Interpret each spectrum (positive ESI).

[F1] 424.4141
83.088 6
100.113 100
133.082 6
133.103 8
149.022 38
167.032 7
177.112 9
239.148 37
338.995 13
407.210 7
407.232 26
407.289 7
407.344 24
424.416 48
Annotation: Ion formula probably C27H54NO2+. Retention time: 4.1 min.

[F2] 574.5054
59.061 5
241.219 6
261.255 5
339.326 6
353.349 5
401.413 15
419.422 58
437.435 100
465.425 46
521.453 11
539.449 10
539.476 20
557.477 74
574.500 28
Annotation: Ranked ion formulas (unconfirmed): C34H64N5O2+ (56% of fragment height). Under C34H64N5O2+: main product ions: 557.477 C34H61N4O2+, 437.435 C29H57O2+, 339.326 C22H43O2+, 261.255 C14H33N2O2+, 59.061 C2H7N2+. Retention time: 4.3 min.

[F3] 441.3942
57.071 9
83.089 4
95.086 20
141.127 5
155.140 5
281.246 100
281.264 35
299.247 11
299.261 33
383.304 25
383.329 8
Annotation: Low-mass fragments fit 95.086 C7H11+, 57.071 C4H9+. Retention time: 4.8 min.

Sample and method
Species: Homo sapiens
Run details: material: fasted plasma; clinical group: bipolar disorder (type I); method: positive mode QTOF
Dataset: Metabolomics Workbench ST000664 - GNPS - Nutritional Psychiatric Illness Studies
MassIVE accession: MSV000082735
